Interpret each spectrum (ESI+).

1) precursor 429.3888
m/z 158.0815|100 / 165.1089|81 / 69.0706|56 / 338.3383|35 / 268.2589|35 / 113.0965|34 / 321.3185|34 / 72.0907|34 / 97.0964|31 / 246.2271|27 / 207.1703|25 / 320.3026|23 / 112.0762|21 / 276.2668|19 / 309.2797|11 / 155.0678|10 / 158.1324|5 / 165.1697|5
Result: Low-mass fragments fit 158.0815 C7H12NO3+, 113.0965 C7H13O+, 112.0762 C6H10NO+, 69.0706 C5H9+. Retention time: 33.6 min.

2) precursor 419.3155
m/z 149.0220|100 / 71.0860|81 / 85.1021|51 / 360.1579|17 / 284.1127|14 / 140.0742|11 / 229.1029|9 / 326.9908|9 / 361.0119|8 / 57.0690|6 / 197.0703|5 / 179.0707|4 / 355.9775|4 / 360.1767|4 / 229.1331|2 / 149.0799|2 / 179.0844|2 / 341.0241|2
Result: Low-mass fragments fit 85.1021 C6H13+, 71.0860 C5H11+, 57.0690 C4H9+. Retention time: 34.9 min.

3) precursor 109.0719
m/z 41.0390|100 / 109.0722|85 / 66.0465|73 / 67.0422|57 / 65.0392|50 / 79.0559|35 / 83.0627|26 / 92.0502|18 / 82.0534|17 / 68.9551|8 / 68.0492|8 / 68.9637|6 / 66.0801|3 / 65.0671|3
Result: Unassigned. Retention time: 32.8 min.

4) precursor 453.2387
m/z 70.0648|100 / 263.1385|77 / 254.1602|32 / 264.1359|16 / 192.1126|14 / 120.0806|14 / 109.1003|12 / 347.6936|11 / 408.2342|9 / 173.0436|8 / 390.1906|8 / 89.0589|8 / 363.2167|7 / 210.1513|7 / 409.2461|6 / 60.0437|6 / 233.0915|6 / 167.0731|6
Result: Low-mass fragments fit 120.0806 C8H10N+, 89.0589 C4H9O2+, 70.0648 C4H8N+, 60.0437 C2H6NO+. Retention time: 33.9 min.

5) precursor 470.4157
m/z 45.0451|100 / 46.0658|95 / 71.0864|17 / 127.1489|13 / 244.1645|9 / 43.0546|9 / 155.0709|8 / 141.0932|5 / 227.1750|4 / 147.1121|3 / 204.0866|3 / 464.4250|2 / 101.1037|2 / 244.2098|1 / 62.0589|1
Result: Low-mass fragments fit 155.0709 C8H11O3+, 127.1489 C9H19+, 71.0864 C5H11+, 46.0658 C2H8N+, 43.0546 C3H7+. Retention time: 34.7 min.

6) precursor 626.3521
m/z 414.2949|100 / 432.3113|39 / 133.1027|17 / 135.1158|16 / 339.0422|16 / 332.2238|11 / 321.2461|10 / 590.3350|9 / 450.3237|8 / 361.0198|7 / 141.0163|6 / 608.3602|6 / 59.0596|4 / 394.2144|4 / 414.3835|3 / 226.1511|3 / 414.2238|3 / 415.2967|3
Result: [M+H]+ of C32H51NO11; a weak lead is Glycochenodeoxycholic acid 3-glucuronide, CC(CCC(=O)NCC(=O)O)C1CCC2C3C(O)CC4CC(OC5OC(C(=O)O)C(O)C(O)C5O)CCC4(C)C3CCC12C or something close to it. Class: Steroids and steroid derivatives. Estimated probability 0.51. Retention time: 34.9 min.
Fragment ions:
- m/z 135.1158 C10H15+
- m/z 321.2461 C23H31N+•
- m/z 332.2238 C20H30NO3+
- m/z 432.3113 C26H42NO4+
- m/z 450.3237 C26H44NO5+
- m/z 590.3350 C32H48NO9+ (loss of 2 H2O)
Structure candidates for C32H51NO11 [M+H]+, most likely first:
- 21% Glycochenodeoxycholic acid 3-glucuronide, CC(CCC(=O)NCC(=O)O)C1CCC2C3C(O)CC4CC(OC5OC(C(=O)O)C(O)C(O)C5O)CCC4(C)C3CCC12C
- 4% CC(CCC(=O)NCC(=O)O)C1CCC2C3CCC4CC(OC5OC(C(=O)O)C(O)C(O)C5O)CCC4(C)C3CC(O)C12C (in silico)
- 75% none of these

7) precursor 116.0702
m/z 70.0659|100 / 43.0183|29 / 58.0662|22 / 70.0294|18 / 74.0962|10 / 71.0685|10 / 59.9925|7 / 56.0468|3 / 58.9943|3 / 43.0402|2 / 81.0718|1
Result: Likely Proline, O=C(O)C1CCCN1 (C5H9NO2, [M+H]+). Class: Carboxylic acids and derivatives. Estimated probability 0.79. Retention time: 35.7 min.
Fragment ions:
- m/z 43.0183 C2H3O+ (loss of C3H7NO)
- m/z 70.0294 C3H4NO+ (loss of C2H6O)
- m/z 70.0659 C4H8N+ pyrrolinium (proline/pyrrolidine immonium)
Structure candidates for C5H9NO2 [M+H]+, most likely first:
- 79% Proline, O=C(O)C1CCCN1
- 21% none of these

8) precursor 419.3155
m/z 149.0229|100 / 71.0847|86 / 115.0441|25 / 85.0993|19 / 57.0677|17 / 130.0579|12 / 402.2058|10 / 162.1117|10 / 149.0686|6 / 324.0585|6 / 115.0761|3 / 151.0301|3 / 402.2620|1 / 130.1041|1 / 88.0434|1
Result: Tentative composition C26H43O4+. This spectrum alone may not be enough to confirm it. Estimated probability 0.58. Retention time: 36.1 min.
Fragment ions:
- m/z 71.0847 C5H11+
- m/z 149.0229 C8H5O3+

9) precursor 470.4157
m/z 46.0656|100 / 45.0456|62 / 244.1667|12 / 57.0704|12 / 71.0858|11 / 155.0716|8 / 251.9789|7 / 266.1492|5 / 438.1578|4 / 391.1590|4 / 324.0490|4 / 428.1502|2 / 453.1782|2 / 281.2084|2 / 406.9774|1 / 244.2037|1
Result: Low-mass fragments fit 71.0858 C5H11+, 57.0704 C4H9+, 46.0656 C2H8N+. Retention time: 34.1 min.

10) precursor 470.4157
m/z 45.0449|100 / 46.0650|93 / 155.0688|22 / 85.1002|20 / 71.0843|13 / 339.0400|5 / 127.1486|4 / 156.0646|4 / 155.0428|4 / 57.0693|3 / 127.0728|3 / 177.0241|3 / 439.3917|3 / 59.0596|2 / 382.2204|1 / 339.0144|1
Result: Low-mass fragments fit 85.1002 C6H13+, 46.0650 C2H8N+. Retention time: 35.3 min.

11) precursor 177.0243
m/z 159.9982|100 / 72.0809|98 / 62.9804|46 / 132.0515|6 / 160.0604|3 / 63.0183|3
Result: Ion C6H10ClN2S+, likely [M+H]+ of C6H9ClN2S; structure open. Estimated probability 0.81. Retention time: 35.4 min.
Fragment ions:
- m/z 72.0809 C4H10N+
- m/z 159.9982 C6H7ClNS+ (loss of NH3)

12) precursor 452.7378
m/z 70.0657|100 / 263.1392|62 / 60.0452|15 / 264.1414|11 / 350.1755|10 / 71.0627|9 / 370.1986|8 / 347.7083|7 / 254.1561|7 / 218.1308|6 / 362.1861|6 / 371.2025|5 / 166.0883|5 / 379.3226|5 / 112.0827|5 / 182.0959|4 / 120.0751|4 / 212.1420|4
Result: Low-mass fragments fit 70.0657 C4H8N+, 60.0452 C2H6NO+. Retention time: 33.9 min.

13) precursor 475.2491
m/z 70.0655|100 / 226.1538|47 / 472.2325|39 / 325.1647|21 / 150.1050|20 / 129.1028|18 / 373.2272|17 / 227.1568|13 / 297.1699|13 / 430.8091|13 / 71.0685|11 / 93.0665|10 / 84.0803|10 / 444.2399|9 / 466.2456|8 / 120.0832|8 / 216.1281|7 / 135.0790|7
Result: Low-mass fragments fit 129.1028 C6H13N2O+, 84.0803 C5H10N+, 70.0655 C4H8N+. Retention time: 34.5 min.

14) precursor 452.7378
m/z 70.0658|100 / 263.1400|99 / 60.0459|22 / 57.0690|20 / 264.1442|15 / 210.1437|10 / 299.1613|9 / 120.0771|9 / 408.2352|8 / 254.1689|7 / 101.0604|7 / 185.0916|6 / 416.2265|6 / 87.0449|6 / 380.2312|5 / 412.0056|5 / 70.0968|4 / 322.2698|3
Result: Low-mass fragments fit 101.0604 C5H9O2+, 87.0449 C4H7O2+, 70.0658 C4H8N+, 57.0690 C4H9+. Retention time: 33.4 min.

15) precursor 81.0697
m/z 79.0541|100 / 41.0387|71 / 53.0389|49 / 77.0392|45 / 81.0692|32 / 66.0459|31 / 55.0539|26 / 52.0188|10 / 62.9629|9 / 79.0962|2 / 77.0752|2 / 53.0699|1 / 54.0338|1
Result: Tentative composition C6H9+. Estimated probability 0.73. Retention time: 33.4 min.
Fragment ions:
- m/z 41.0387 C3H5+ (loss of C3H4)
- m/z 53.0389 C4H5+ (loss of C2H4)
- m/z 55.0539 C4H7+ (loss of C2H2)
- m/z 81.0692 C6H9+ precursor

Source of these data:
Source: Homo sapiens
MS platform: 6545 Q-TOF LC/MS
Sample metadata: dose: 10 uL injection; gradient duration: 120 min
Dataset: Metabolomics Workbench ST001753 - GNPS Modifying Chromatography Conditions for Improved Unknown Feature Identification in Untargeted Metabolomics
Tags: GNPS
